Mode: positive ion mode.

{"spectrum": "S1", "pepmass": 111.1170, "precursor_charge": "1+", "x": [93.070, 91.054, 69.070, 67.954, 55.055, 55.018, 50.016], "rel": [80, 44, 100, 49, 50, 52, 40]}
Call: Mass differences fit C3H6 to 69.070, C4H8 to 55.055. Composition C8H15+; not identified further. The spectrum may be mixed. tR 811 s. Collision energy 35.

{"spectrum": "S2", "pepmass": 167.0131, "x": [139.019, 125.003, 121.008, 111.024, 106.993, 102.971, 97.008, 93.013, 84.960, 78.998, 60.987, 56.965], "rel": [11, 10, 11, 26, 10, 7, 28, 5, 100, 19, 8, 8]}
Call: Probably not a sample metabolite as such: calcium adduct ion, CaC5H7N2O2+. (p = 0.70). tR 813 s. Collision energy 35.

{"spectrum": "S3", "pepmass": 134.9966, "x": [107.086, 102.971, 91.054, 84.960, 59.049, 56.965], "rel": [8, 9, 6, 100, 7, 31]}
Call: Probably not a sample metabolite as such: calcium adduct ion, CaC2H7O4+. (p = 0.78) The spectrum may be mixed. tR 809 s. Collision energy 35.

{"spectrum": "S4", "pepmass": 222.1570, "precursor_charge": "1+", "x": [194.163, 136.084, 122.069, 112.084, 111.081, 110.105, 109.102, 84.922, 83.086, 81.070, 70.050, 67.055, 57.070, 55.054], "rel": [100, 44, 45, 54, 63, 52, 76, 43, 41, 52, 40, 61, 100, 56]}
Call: Mass differences fit CO to 194.163. Composition C14H21O2+; not identified further. What was isolated is the M+1 isotope of that ion. (p = 0.98). tR 811 s. Collision energy 35.

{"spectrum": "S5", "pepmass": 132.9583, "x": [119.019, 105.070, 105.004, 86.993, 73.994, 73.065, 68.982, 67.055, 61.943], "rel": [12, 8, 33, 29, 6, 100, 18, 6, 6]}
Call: Unassigned. The spectrum may be mixed. tR 813 s. Collision energy 35.

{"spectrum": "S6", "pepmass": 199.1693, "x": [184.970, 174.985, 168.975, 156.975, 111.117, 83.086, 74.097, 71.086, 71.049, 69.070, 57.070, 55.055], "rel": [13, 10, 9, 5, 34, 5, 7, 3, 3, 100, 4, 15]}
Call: Fragment formulas: 111.117 C8H15+, 83.086 C6H11+, 69.070 C5H9+, 55.055 C4H7+. C12H23O2+; most likely C12H22O2 as [M+H]+. No structure assigned. (p = 0.86). tR 814 s. Collision energy 35.

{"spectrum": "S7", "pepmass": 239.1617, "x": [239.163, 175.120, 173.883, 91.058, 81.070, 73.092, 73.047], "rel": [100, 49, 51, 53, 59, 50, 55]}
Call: Likely siloxane background ion. A better scan would help confirm this. (p = 0.93) The spectrum may be mixed. tR 810 s. Collision energy 35.

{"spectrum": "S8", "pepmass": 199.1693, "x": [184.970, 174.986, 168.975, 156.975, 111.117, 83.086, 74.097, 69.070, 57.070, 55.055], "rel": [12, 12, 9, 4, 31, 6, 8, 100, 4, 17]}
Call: C12H23O2+; most likely C12H22O2 as [M+H]+. No structure assigned. (p = 0.86). tR 809 s. Collision energy 35.

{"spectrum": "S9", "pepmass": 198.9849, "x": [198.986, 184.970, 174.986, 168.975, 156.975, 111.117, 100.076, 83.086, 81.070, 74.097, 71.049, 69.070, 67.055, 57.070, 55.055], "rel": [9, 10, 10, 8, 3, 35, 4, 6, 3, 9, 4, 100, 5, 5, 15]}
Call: No annotation. The spectrum may be mixed. tR 813 s. Collision energy 35.

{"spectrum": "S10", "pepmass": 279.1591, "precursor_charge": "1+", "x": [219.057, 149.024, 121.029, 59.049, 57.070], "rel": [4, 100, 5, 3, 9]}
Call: [M+H]+ of C16H22O4; probably Dibutyl phthalate, CCCCOC(=O)c1ccccc1C(=O)OCCCC or a near isomer. Class: Benzene and substituted derivatives. (p = 0.82). tR 809 s. Collision energy 35.
Possible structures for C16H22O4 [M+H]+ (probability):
- 0.82 Dibutyl phthalate, CCCCOC(=O)c1ccccc1C(=O)OCCCC
- 0.06 Diisobutyl phthalate, CC(C)COC(=O)c1ccccc1C(=O)OCC(C)C
- 0.12 none of these

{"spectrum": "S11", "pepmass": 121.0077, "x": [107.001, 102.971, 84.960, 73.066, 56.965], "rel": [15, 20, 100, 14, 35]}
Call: Probably not a sample metabolite as such: calcium adduct ion, CaC4H5N2+. (p = 0.91) The spectrum may be mixed. tR 811 s. Collision energy 35.

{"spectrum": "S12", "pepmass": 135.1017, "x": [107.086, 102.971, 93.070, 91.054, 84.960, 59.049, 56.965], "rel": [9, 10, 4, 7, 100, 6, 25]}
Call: Tentative composition C6H15O3+. Much of the strong signal is not assigned to this ion. The spectrum may be mixed. tR 813 s. Collision energy 35.

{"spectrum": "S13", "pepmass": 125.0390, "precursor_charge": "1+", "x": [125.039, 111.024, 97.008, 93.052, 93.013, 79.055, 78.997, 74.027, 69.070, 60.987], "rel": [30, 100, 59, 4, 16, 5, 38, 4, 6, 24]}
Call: Probably not a sample metabolite as such: aluminium adduct ion, AlC2H10O4+. (p = 0.86). tR 814 s. Collision energy 35.

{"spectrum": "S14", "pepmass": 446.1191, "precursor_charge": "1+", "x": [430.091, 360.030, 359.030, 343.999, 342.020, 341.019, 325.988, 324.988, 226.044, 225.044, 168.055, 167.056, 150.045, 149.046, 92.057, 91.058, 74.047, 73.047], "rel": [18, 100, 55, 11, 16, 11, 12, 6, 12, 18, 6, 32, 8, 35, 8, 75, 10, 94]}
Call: Likely siloxane background ion. (p = 0.95). tR 809 s. Collision energy 35.

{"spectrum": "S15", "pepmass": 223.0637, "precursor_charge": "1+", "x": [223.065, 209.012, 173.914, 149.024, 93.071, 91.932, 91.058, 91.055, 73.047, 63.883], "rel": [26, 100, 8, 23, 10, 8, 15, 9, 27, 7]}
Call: Small ions: 93.071 C7H9+, 91.055 C7H7+. tR 811 s. Collision energy 35.

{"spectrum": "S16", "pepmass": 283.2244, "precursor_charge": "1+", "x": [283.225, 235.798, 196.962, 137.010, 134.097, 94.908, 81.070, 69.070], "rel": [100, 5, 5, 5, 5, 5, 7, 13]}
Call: Composition C15H32NaO3+; not identified further. This ion alone may not settle the call. tR 811 s. Collision energy 35.

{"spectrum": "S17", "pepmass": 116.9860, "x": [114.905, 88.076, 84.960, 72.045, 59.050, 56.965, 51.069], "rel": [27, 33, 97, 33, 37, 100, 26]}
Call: Likely inorganic or metal-containing ion. A better scan would help confirm this. (p = 0.78). tR 812 s. Collision energy 35.

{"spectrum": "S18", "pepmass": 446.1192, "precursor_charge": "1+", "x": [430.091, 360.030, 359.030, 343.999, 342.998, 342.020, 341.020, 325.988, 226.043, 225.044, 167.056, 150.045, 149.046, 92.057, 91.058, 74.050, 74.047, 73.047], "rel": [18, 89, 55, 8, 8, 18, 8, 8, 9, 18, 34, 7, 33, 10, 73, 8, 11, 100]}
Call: Likely siloxane background ion. (p = 0.95). tR 814 s. Collision energy 35.

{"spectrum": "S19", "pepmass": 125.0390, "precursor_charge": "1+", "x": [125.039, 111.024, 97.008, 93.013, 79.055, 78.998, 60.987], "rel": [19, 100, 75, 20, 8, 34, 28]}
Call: Probably not a sample metabolite as such: aluminium adduct ion, AlC2H10O4+. (p = 0.86). tR 809 s. Collision energy 35.

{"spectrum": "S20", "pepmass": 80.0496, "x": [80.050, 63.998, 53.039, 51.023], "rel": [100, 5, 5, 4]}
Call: Mass differences fit HCN to 53.039. Composition C5H6N+; not identified further. (p = 0.92). tR 810 s. Collision energy 35.

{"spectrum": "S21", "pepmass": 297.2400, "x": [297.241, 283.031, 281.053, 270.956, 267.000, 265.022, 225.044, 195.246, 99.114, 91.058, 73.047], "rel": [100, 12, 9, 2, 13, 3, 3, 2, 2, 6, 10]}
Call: Composition C16H34NaO3+; not identified further. This ion alone may not settle the call. tR 809 s. Collision energy 35.

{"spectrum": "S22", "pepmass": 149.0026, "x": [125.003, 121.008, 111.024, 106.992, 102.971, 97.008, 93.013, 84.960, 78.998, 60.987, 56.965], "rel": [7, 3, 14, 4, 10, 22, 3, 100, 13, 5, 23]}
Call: Probably not a sample metabolite as such: calcium adduct ion, CaC5H5N2O+. (p = 0.70). tR 810 s. Collision energy 35.

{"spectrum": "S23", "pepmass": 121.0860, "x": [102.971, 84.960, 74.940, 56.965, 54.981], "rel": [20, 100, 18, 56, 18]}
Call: Tentative composition C5H13O3+. Much of the strong signal is not assigned to this ion. The spectrum may be mixed. tR 809 s. Collision energy 35.

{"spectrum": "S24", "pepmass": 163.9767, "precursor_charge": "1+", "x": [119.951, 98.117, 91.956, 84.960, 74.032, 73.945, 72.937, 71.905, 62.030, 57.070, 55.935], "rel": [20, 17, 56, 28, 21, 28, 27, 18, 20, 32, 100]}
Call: Likely inorganic or metal-containing ion. (p = 0.80). tR 809 s. Collision energy 35.

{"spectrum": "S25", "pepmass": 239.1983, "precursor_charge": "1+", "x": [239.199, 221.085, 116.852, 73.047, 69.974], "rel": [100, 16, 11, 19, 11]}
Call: Likely siloxane background ion. A better scan would help confirm this. (p = 0.93). tR 812 s. Collision energy 35.

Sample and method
Sample origin: Vibrio cholerae
Instrument: Thermo Fusion Orbitrap
Material: bacterial cells
Method: rp pos
Strain: N16961 background
This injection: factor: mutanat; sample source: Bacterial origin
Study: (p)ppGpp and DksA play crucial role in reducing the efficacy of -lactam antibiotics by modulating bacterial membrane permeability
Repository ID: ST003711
